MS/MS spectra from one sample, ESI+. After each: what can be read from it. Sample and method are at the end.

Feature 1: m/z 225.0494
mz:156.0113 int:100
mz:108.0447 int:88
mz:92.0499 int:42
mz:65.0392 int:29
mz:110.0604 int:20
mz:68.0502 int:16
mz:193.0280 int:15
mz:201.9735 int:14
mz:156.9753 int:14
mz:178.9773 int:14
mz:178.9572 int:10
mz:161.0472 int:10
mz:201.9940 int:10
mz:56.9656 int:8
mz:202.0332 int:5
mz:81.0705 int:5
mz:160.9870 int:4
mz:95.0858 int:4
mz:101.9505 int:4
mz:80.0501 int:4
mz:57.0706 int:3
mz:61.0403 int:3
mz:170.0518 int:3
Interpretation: Fragments with one fitting formula: 110.0604 C6H8NO+, 108.0447 C6H6NO+, 92.0499 C6H6N+, 68.0502 C4H6N+, 65.0392 C5H5+. RT 255 s.

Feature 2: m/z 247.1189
mz:247.1190 int:100 "C12H15N4O2+ (precursor)"
mz:175.0744 int:18 "C9H9N3O+•"
mz:124.0871 int:12 "C6H10N3+"
mz:108.0685 int:10 "C6H8N2+•"
mz:113.0712 int:3 "C5H9N2O+"
mz:81.0453 int:3 "C4H5N2+"
mz:232.0965 int:3 "C11H12N4O2+•"
mz:158.0712 int:3 "C9H8N3+ (C3H7NO2 lost)"
mz:131.0604 int:3 "C8H7N2+"
mz:215.0921 int:2
mz:72.0450 int:2 "C3H6NO+"
mz:134.0474 int:2 "C7H6N2O+•"
mz:147.0793 int:2
mz:158.0479 int:2
mz:135.0555 int:1 "C7H7N2O+"
mz:107.0606 int:1 "C6H7N2+"
mz:92.0501 int:1 "C6H6N+"
mz:156.0117 int:1
mz:174.0631 int:1
mz:148.0869 int:1 "C8H10N3+ (C4H5NO2 lost)"
mz:173.0582 int:1
mz:231.0871 int:1
mz:201.0537 int:1
mz:145.0764 int:1 "C9H9N2+"
mz:159.0555 int:1
mz:108.0448 int:1
mz:56.0502 int:1
Interpretation: Tentatively 4-N-(2,6-dimethoxypyrimidin-4-yl)benzene-1,4-diamine, COc1cc(Nc2ccc(N)cc2)nc(OC)n1 (C12H14N4O2, [M+H]+). (p = 0.56). RT 254 s.
Chance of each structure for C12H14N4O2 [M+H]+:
  0.56 4-N-(2,6-dimethoxypyrimidin-4-yl)benzene-1,4-diamine, COc1cc(Nc2ccc(N)cc2)nc(OC)n1
  0.44 not listed

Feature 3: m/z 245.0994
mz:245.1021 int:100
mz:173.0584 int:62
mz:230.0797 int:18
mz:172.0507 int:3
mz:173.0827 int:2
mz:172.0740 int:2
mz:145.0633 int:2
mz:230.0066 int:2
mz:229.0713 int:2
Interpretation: Ranked ion formulas (unconfirmed): C9H18NaO6+, score 0.11. RT 256 s.

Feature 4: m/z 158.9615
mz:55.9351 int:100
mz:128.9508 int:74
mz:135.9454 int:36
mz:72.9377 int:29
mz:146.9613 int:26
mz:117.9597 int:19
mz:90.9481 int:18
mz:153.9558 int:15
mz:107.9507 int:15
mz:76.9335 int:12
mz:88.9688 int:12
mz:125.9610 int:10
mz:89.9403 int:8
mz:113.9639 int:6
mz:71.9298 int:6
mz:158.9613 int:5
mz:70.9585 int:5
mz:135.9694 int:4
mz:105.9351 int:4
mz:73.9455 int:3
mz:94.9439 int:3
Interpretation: Likely inorganic or metal-containing ion. (p = 0.80). RT 257 s.

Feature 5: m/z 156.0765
mz:156.0769 int:100 "C6H10N3O2+ (precursor)"
mz:108.0447 int:12
mz:141.0533 int:10 "C5H7N3O2+•"
mz:92.0500 int:10
mz:105.0734 int:8
mz:65.0393 int:6 "C5H5+ (CH5N3O2 lost)"
mz:67.0298 int:5 "C3H3N2+ (C3H7NO2 lost)"
mz:99.0558 int:4 "C4H7N2O+ (C2H3NO lost)"
mz:124.0507 int:4 "C5H6N3O+ (CH4O lost)"
mz:110.0604 int:4
mz:82.0293 int:3 "C4H4NO+ (C2H6N2O lost)"
mz:89.0715 int:2 "C3H9N2O+ (C3HNO lost)"
mz:68.0502 int:2 "C4H6N+ (C2H4N2O2 lost)"
mz:77.0423 int:2
mz:56.0501 int:2 "C3H6N+"
mz:133.1045 int:2
mz:72.0450 int:2 "C3H6NO+ (C3H4N2O lost)"
mz:58.0659 int:2 "C3H8N+ (C3H2N2O2 lost)"
mz:72.9377 int:2
mz:113.9638 int:1
mz:81.0453 int:1 "C4H5N2+ (C2H5NO2 lost)"
mz:113.0587 int:1
mz:98.0480 int:1
mz:111.0192 int:1 "C4H3N2O2+ (C2H7N lost)"
mz:57.0455 int:1 "C2H5N2+ (C4H5NO2 lost)"
mz:114.9666 int:1
mz:113.0711 int:1 "C5H9N2O+ (HNCO lost)"
mz:128.0889 int:1
Interpretation: Tentative composition C6H10N3O2+. (p = 0.63). RT 254 s.
Chance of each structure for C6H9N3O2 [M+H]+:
  0.10 4-Amino-2,6-dimethoxypyrimidine, COc1cc(N)nc(OC)n1
  0.90 not listed

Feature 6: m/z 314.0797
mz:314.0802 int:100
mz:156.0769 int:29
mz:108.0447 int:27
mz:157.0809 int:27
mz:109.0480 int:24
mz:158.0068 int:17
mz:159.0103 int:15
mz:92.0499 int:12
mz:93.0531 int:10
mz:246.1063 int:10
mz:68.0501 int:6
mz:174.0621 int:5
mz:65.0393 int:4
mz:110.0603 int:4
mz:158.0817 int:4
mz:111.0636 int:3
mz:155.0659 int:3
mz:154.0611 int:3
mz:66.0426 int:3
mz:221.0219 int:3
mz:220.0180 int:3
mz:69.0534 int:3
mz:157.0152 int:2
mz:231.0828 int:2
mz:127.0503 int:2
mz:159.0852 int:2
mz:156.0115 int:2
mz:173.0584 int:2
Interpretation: Fragments with one fitting formula: 156.0769 C6H10N3O2+, 154.0611 C6H8N3O2+, 127.0503 C5H7N2O2+, 110.0603 C6H8NO+, 108.0447 C6H6NO+, 92.0499 C6H6N+, 68.0501 C4H6N+, 65.0393 C5H5+. RT 253 s.

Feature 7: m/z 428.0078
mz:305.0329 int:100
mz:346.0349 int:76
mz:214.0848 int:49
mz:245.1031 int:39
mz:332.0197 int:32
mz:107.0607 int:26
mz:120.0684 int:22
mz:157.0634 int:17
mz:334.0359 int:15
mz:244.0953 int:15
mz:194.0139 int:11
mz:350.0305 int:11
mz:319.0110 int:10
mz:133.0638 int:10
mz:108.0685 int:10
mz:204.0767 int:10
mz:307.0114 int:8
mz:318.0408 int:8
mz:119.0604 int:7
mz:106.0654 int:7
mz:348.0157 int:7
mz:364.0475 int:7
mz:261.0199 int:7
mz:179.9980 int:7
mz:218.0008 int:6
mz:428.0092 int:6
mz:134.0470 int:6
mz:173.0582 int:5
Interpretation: Fragments with one fitting formula: 119.0604 C7H7N2+, 107.0607 C6H7N2+, 106.0654 C7H8N+. RT 253 s.

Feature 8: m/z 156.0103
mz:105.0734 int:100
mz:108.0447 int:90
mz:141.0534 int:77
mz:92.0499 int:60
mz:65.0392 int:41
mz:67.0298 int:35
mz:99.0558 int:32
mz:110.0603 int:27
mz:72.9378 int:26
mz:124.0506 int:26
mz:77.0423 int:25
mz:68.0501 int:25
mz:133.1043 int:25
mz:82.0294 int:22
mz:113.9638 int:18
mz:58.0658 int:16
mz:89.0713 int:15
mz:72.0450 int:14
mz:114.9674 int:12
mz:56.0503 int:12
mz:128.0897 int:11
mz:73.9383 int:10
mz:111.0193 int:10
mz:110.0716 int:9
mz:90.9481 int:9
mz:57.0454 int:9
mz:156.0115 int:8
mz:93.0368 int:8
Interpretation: Likely formula C6H5NO2S ([M+H]+, ion C6H6NO2S+). RT 254 s.

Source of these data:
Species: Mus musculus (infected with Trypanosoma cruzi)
Mass spectrometer: Q Exactive
Latitude and longitude as deposited: 35.19 N, 97.44 W
Treatment: vehicle
Health: acute Chagas disease
Method: polar C18, positive mode, Q Exactive
Material: blood plasma
Extract: methanol (100%)
Study: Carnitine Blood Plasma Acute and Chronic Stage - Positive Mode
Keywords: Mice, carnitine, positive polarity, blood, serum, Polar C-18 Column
